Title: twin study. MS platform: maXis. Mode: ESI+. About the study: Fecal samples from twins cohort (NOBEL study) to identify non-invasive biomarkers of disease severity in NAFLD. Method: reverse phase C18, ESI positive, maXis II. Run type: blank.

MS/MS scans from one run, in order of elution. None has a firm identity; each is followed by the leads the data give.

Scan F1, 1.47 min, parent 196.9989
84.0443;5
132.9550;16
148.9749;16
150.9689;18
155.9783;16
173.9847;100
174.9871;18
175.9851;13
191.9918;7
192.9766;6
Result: Reads as inorganic or metal-containing ion. Confidence 0.80.

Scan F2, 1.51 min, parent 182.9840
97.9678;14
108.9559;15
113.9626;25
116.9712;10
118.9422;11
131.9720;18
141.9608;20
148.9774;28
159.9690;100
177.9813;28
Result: Reads as inorganic or metal-containing ion. Confidence 0.80.

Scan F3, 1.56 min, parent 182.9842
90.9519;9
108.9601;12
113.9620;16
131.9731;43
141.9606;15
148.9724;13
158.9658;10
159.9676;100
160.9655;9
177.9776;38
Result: Reads as inorganic or metal-containing ion. Confidence 0.80.

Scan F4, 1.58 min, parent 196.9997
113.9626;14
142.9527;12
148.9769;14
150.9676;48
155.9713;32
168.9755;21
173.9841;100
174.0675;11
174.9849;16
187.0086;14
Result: Reads as inorganic or metal-containing ion. This scan alone may not settle the call. Confidence 0.78.

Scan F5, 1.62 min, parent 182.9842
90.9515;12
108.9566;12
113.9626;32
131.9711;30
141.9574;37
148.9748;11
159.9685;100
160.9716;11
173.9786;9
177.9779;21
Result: Reads as inorganic or metal-containing ion. Confidence 0.80.

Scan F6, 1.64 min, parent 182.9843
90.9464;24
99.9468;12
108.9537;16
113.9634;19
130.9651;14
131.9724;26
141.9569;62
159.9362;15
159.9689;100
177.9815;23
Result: Reads as inorganic or metal-containing ion. Confidence 0.80.

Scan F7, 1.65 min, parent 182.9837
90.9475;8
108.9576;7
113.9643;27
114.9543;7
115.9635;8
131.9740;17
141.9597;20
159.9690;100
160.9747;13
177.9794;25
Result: Reads as inorganic or metal-containing ion. Confidence 0.80.

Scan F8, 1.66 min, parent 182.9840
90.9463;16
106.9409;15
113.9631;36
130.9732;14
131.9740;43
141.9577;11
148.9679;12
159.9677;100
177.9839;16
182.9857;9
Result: Reads as inorganic or metal-containing ion. This scan alone may not settle the call. Confidence 0.78.

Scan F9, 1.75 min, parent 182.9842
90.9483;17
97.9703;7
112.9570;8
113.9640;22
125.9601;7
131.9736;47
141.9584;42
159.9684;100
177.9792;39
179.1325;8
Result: Reads as inorganic or metal-containing ion. Confidence 0.80.

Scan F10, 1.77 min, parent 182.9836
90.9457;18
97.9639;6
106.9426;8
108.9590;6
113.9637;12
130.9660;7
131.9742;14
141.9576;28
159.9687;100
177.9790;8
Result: Reads as inorganic or metal-containing ion. Confidence 0.80.

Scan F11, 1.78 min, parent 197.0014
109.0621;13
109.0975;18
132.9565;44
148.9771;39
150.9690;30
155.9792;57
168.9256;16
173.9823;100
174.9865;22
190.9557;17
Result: Reads as inorganic or metal-containing ion. This scan alone may not settle the call. Confidence 0.78.

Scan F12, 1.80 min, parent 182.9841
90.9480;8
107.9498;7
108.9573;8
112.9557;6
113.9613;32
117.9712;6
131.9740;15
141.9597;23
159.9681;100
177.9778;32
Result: Reads as inorganic or metal-containing ion. Confidence 0.80.

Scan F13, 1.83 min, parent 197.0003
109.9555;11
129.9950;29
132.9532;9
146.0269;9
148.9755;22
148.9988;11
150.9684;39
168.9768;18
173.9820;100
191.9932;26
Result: Reads as inorganic or metal-containing ion. Confidence 0.80.

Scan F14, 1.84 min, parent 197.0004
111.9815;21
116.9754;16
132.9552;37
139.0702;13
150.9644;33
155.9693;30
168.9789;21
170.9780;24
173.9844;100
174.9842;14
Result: Reads as inorganic or metal-containing ion. This scan alone may not settle the call. Confidence 0.78.

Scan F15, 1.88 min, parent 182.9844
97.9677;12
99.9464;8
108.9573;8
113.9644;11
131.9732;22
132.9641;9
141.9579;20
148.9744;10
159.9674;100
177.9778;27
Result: Reads as inorganic or metal-containing ion. Confidence 0.80.

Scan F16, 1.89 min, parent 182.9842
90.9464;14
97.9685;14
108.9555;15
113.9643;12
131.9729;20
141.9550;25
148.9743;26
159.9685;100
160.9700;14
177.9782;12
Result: Reads as inorganic or metal-containing ion. This scan alone may not settle the call. Confidence 0.75.

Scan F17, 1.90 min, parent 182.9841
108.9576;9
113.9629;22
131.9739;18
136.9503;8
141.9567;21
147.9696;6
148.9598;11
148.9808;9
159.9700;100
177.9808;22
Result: Reads as inorganic or metal-containing ion. Confidence 0.80.

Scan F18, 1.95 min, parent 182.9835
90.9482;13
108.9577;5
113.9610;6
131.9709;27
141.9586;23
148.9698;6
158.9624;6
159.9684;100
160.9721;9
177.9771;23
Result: Reads as inorganic or metal-containing ion. Confidence 0.80.

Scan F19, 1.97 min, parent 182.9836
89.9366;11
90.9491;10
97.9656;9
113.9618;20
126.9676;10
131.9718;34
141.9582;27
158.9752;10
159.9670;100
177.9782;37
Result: Reads as inorganic or metal-containing ion. Confidence 0.80.

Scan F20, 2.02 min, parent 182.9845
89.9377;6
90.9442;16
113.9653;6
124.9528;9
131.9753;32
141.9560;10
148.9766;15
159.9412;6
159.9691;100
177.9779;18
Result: Reads as inorganic or metal-containing ion. Confidence 0.80.

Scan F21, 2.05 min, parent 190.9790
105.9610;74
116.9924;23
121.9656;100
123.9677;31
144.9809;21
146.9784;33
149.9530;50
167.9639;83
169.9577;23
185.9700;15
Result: Reads as inorganic or metal-containing ion. Confidence 0.80.

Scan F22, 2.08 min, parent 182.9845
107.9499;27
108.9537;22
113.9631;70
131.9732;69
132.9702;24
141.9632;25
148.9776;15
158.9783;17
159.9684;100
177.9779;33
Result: Reads as inorganic or metal-containing ion. This scan alone may not settle the call. Confidence 0.78.

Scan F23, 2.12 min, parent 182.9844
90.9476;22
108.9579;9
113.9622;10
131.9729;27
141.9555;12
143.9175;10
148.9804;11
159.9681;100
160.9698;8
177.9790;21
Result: Reads as inorganic or metal-containing ion. Confidence 0.80.

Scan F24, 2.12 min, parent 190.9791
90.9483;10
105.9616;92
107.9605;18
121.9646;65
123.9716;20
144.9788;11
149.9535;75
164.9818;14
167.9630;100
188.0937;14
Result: Reads as inorganic or metal-containing ion. Confidence 0.80.

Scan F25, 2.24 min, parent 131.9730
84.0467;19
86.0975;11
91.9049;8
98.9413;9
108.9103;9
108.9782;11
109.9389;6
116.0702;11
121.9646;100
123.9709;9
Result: Reads as inorganic or metal-containing ion. Confidence 0.80.

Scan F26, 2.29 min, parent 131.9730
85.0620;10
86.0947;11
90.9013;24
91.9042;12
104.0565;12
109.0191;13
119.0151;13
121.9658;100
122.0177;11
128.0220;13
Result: Reads as inorganic or metal-containing ion. This scan alone may not settle the call. Confidence 0.75.

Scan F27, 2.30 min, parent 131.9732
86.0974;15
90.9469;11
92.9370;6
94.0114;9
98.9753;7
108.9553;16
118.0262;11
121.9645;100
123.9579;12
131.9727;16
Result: Reads as inorganic or metal-containing ion. This scan alone may not settle the call. Confidence 0.77.

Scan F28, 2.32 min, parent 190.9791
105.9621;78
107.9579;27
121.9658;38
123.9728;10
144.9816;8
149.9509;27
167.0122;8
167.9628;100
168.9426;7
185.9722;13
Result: Reads as inorganic or metal-containing ion. Confidence 0.80.

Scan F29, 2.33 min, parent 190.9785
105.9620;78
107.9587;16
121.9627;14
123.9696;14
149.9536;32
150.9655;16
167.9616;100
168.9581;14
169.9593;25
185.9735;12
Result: Reads as inorganic or metal-containing ion. Confidence 0.80.

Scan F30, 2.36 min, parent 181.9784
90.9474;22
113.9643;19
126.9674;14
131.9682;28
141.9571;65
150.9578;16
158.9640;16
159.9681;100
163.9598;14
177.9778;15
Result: Unknown.
